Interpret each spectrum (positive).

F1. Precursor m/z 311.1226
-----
• 222.1104 | 3%
• 248.0898 | 3% C13H14NO4+
• 249.1240 | 3%
• 250.1046 | 2%
• 251.1034 | 5%
• 265.1165 | 11% C13H17N2O4+
• 266.1003 | 7% C13H16NO5+
• 267.1321 | 3% C13H19N2O4+
• 275.1004 | 5% C14H15N2O4+
• 276.0849 | 2% C14H14NO5+
• 279.0948 | 5%
• 279.1325 | 2%
• 283.0967 | 3%
• 293.0786 | 3%
• 293.1117 | 27% C14H17N2O5+
• 293.1485 | 10%
• 294.0950 | 7% C14H16NO6+
• 311.1238 | 100% C14H19N2O6+ (precursor)
-----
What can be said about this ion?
Likely formula C14H18N2O6 ([M+H]+, ion C14H19N2O6+). Estimated probability 0.78. RT 1.9 min.

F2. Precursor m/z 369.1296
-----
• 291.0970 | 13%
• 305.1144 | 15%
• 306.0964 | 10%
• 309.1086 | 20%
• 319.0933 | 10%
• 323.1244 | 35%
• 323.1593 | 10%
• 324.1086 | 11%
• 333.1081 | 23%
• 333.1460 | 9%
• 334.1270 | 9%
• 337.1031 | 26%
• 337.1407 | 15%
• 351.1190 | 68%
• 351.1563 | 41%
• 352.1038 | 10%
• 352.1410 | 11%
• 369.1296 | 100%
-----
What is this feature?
Neutral losses: H2O to 351.1190, CH4O to 337.1031, 2 H2O to 333.1081, CH2O2 to 323.1244. No formula scored well. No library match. RT 2.3 min.

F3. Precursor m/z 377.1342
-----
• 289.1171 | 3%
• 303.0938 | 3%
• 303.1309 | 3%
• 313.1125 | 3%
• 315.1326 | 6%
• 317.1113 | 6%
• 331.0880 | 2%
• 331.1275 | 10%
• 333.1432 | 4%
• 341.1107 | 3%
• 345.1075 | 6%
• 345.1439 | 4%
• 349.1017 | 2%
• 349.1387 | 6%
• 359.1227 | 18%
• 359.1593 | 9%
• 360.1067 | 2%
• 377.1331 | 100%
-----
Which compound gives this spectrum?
Neutral losses: H2O to 359.1227, CO to 349.1387, CH2O2 to 331.1275, C2H4O2 to 317.1113. No formula scored well. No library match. RT 2.5 min.

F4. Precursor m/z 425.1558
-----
• 319.1273 | 22%
• 333.1110 | 27% C21H17O4+
• 333.1451 | 18% C20H22NaO3+
• 347.1245 | 60% C20H20NaO4+
• 351.1188 | 38% C19H20NaO5+
• 351.1569 | 26% C22H23O4+
• 361.1386 | 47% C21H22NaO4+
• 362.1265 | 20%
• 365.1352 | 50% C20H22NaO5+
• 365.1717 | 19%
• 375.1197 | 58%
• 375.1589 | 31%
• 379.1494 | 57% C21H24NaO5+
• 389.1330 | 44%
• 393.1303 | 100% C21H22NaO6+
• 393.1685 | 39%
• 407.1403 | 99%
• 407.1915 | 60%
-----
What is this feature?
Best ion formula, uncertain: C22H26NaO7+. Estimated probability 0.65. RT 3.2 min.

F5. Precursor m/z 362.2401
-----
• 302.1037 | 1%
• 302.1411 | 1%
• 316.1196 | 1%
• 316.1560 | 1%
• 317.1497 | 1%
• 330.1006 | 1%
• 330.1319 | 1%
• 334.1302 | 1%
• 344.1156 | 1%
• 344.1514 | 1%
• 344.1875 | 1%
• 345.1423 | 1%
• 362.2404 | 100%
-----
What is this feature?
Ion formula C18H33N3NaO3+; adduct and structure open. Another ion of the same compound would help confirm this. RT 3.4 min.

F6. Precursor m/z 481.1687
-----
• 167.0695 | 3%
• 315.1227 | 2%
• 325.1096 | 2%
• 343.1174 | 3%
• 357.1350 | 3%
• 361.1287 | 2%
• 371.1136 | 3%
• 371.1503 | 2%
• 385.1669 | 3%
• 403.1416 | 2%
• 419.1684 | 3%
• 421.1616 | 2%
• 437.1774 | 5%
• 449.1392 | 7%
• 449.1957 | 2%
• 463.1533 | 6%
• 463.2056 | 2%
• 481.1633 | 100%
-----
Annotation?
Neutral losses: CO2 to 437.1774. No formula scored well. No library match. RT 5.7 min.

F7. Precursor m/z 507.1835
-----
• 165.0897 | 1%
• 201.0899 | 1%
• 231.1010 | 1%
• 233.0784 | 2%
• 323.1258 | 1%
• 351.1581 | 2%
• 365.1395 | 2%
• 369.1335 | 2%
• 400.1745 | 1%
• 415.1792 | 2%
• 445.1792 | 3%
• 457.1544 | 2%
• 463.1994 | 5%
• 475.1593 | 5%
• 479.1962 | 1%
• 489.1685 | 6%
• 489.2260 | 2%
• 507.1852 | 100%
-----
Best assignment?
No formula scored well. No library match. RT 5.7 min.

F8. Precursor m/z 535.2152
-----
• 193.0834 | 54%
• 201.0898 | 42% C13H13O2+
• 219.0997 | 60% C13H15O3+
• 243.1001 | 53% C15H15O3+
• 339.1589 | 41% C21H23O4+
• 365.1370 | 42%
• 397.1677 | 55% C16H29O11+
• 411.1438 | 54%
• 429.1890 | 44% C24H29O7+
• 471.1906 | 41%
• 473.2164 | 65% C26H33O8+
• 475.1604 | 47%
• 489.2065 | 53%
• 491.1819 | 100%
• 503.1561 | 83%
• 503.2077 | 52%
• 517.1821 | 67%
• 517.2134 | 84%
-----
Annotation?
Best ion formula, uncertain: C27H35O11+. Estimated probability 0.69. RT 6.2 min.

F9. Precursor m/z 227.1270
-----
• 121.1010 | 8% C9H13+
• 125.0961 | 8% C8H13O+
• 149.0956 | 25% C10H13O+
• 153.0904 | 100% C9H13O2+
• 171.1156 | 10%
• 185.0952 | 11%
• 199.0744 | 12%
• 199.1109 | 28%
• 209.0948 | 10%
• 209.1635 | 12%
-----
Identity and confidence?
Best ion formula, uncertain: C12H19O4+. Estimated probability 0.81. RT 7.5 min.

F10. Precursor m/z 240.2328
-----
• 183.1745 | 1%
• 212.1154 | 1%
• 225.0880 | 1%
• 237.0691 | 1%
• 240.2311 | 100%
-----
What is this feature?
Ion formula C15H30NO+; adduct and structure open. May be an in-source fragment. RT 7.5 min.

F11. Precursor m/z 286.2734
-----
• 118.0855 | 1%
• 142.1220 | 2%
• 254.2473 | 1%
• 268.2413 | 1%
• 268.2625 | 100% C17H34NO+
• 286.2733 | 96% C17H36NO2+ (precursor)
-----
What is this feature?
A weak lead: SPB 17:1;O2, C17H35NO2, [M+H]+. Estimated probability 0.56. RT 8.2 min.

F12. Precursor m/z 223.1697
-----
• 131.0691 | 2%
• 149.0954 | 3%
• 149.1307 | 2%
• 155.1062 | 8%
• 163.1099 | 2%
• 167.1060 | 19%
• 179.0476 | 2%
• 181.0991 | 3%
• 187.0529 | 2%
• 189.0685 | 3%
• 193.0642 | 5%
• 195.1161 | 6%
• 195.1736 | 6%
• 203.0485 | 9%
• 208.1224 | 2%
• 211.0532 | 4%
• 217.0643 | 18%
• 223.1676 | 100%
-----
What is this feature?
Likely formula C14H22O2 ([M+H]+, ion C14H23O2+). RT 9.1 min.

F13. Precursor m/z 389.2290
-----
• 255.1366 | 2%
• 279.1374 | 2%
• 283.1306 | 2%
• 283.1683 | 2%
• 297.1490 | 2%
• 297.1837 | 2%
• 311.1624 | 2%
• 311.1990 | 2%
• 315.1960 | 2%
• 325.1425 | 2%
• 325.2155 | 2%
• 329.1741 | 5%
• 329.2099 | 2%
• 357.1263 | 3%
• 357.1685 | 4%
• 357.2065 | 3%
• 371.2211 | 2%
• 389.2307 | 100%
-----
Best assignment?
No formula scored well. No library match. RT 9.2 min.

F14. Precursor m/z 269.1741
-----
• 153.0906 | 7% C9H13O2+
• 157.0487 | 11% C7H9O4+
• 181.0853 | 42% C10H13O3+
• 195.1003 | 6% C11H15O3+
• 195.1362 | 6% C12H19O2+
• 209.0966 | 8%
• 209.1312 | 13%
• 209.1518 | 7% C13H21O2+
• 213.1112 | 100% C11H17O4+
• 223.1485 | 9%
• 227.1064 | 13%
• 227.1414 | 9%
• 237.0895 | 6%
• 237.1463 | 6%
• 241.1210 | 9%
• 241.1572 | 7%
• 251.1432 | 7%
• 251.1992 | 5%
-----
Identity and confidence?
Best ion formula, uncertain: C15H25O4+. Estimated probability 0.85. RT 9.2 min.

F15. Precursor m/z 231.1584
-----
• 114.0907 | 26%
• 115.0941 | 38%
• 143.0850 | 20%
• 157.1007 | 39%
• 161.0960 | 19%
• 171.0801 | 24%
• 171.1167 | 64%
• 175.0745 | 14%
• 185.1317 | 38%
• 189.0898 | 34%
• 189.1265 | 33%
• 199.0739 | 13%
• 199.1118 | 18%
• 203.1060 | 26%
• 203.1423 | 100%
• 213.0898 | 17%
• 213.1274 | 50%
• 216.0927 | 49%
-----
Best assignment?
No formula scored well. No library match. RT 9.3 min.

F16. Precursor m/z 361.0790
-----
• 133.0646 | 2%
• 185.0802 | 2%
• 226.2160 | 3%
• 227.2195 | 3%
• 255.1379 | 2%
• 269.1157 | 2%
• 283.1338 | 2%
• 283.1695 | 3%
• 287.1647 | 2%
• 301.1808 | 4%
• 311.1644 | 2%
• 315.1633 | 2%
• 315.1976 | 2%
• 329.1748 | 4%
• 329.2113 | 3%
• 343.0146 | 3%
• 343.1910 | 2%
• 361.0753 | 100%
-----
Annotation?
No formula scored well. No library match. RT 9.4 min.

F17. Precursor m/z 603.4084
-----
• 87.0440 | 14% C4H7O2+
• 89.0590 | 67% C4H9O2+
• 121.0647 | 35% C8H9O+
• 133.0854 | 78% C6H13O3+
• 146.8829 | 14%
• 147.0802 | 25% C10H11O+
• 149.0953 | 19% C10H13O+
• 165.0907 | 21% C10H13O2+
• 233.1893 | 77% C16H25O+
• 249.1111 | 16% C14H17O4+
• 277.2149 | 100% C18H29O2+
• 281.3525 | 12%
• 306.2820 | 32%
• 315.8821 | 12%
• 464.8570 | 12%
• 505.8704 | 14%
• 557.3438 | 15%
• 595.4379 | 14%
-----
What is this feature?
Likely formula C32H58O10 ([M+H]+, ion C32H59O10+). Likely class: Phenol ethers. Estimated probability 0.72. RT 9.5 min.
Ranked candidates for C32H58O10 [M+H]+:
  Igepal CA, CC(C)(C)CC(C)(C)c1ccc(OCCOCCOCCOCCOCCOCCOCCOCCOCCO)cc1 0.30
  CCCCCCCCc1ccc(OCCOCCOCCOCCOCCOCCOCCOCCOCCO)cc1 0.08
  CC(C)CCCCCc1ccc(OCCOCCOCCOCCOCCOCCOCCOCCOCCO)cc1 0.04
  something else 0.58

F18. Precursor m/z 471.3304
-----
• 57.0694 | 19% C4H9+
• 87.0436 | 9% C4H7O2+
• 89.0590 | 100%
• 107.0696 | 8% C4H11O3+
• 107.0848 | 8% C8H11+
• 121.0642 | 82% C8H9O+
• 121.1002 | 7% C9H13+
• 125.0953 | 8% C8H13O+
• 133.0853 | 90%
• 147.0799 | 30% C10H11O+
• 149.0951 | 12% C10H13O+
• 165.0901 | 73% C10H13O2+
• 177.1114 | 14%
• 209.1160 | 25% C12H17O3+
• 233.1889 | 71% C16H25O+
• 277.2147 | 83% C18H29O2+
• 359.2071 | 12%
• 411.2525 | 8%
-----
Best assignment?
Tentatively CC(C)(C)CC(C)(C)c1ccc(OCCOCCOCCOCCOCCOCCO)cc1 (C26H46O7, [M+H]+). Likely class: Benzene and substituted derivatives. Estimated probability 0.69. RT 9.6 min.
Ranked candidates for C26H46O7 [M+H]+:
  CC(C)(C)CC(C)(C)c1ccc(OCCOCCOCCOCCOCCOCCO)cc1 0.69
  something else 0.31

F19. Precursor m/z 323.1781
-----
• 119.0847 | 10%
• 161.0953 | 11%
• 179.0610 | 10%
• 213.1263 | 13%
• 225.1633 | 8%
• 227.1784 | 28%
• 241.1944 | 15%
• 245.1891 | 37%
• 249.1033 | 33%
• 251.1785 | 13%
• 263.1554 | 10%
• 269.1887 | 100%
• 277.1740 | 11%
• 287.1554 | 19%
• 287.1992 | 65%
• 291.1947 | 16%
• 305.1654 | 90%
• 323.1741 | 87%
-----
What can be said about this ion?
Neutral losses: 2 H2O to 287.1554. Small ions: 119.0847 C9H11+. No formula scored well. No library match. RT 9.7 min.

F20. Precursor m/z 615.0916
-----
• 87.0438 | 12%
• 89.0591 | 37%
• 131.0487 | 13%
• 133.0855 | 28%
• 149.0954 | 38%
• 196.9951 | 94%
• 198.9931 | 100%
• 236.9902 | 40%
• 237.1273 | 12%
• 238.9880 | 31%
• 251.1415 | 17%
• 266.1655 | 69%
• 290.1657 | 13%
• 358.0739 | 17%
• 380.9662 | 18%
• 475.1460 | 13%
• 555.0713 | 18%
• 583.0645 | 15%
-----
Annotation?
Neutral losses: CH4O to 583.0645. Small ions: 149.0954 C10H13O+, 133.0855 C6H13O3+, 89.0591 C4H9O2+, 87.0438 C4H7O2+. Commonly read as 133.0855 (polyethylene glycol unit), 89.0591 (polyethylene glycol unit), though other structures fit. No formula scored well. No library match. RT 11.1 min.

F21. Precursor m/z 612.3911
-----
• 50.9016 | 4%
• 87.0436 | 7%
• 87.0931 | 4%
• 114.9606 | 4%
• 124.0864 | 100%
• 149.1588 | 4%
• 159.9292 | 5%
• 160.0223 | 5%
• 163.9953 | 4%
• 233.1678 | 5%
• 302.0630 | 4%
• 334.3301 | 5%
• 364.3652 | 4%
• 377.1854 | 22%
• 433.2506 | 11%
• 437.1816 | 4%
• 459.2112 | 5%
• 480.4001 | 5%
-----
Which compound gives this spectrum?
Small ions: 124.0864 C6H10N3+, 87.0436 C4H7O2+. No formula scored well. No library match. RT 11.5 min.

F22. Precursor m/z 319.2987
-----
• 67.0540 | 3% C5H7+
• 81.0694 | 11% C6H9+
• 83.0851 | 3% C6H11+
• 95.0850 | 16% C7H11+
• 97.1007 | 3% C7H13+
• 109.1006 | 12% C8H13+
• 121.1007 | 4% C9H13+
• 123.1162 | 10% C9H15+
• 133.1008 | 3% C10H13+
• 135.1162 | 5% C10H15+
• 137.1320 | 6% C10H17+
• 149.1323 | 3% C11H17+
• 151.1475 | 4% C11H19+
• 235.2057 | 3%
• 263.0822 | 22%
• 263.2368 | 3% C18H31O+
• 301.2879 | 15% C22H37+
• 319.2984 | 100% C22H39O+ (precursor)
-----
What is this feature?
Ion formula C22H39O+; adduct and structure open. Likely class: Fatty Acyls. Estimated probability 1.00. RT 11.7 min.

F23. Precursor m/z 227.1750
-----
• 73.0472 | 1%
• 81.8980 | 1%
• 96.0800 | 3% C6H10N+
• 100.1110 | 2% C6H14N+
• 114.0909 | 3% C6H12NO+
• 149.0945 | 1% C10H13O+
• 153.0889 | 1%
• 167.1053 | 1% C10H15O2+
• 177.0898 | 1%
• 182.8435 | 1%
• 185.0951 | 1%
• 195.1197 | 1%
• 199.0740 | 1%
• 199.1100 | 1%
• 209.1638 | 16% C12H21N2O+
• 220.8829 | 1%
• 221.9033 | 3%
• 227.1747 | 100% C12H23N2O2+ (precursor)
-----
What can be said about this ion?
Best ion formula, uncertain: C12H23N2O2+. The call may need more than this one scan. Estimated probability 0.84. RT 14.6 min.
Ranked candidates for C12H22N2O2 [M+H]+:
  1,8-diazacyclotetradeca-7,14-diene-7,14-diol, OC1=NCCCCCC(O)=NCCCCC1 0.16
  1,8-diazacyclotetradecane-2,7-dione, O=C1CCCCC(=O)NCCCCCCN1 0.03
  something else 0.81

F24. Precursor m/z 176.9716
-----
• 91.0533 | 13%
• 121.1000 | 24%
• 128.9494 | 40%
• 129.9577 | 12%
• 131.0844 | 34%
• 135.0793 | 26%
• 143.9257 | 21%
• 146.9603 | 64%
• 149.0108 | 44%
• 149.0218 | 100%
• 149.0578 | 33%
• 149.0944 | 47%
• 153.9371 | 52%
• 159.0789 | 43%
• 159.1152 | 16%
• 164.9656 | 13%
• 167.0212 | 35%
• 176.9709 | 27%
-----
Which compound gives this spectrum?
Reads as metal adduct ion. This scan alone may not settle the call. Estimated probability 0.75. RT 15.0 min.

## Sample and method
Source given for the study: environmental samples
MS platform: Q Exactive
Sample metadata: material: deep seawater dissolved organic matter; setting: Eastern Tropical North Pacific, deep water (>500 m)
Project: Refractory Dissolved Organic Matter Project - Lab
Keywords: dissolved organic matter
Repository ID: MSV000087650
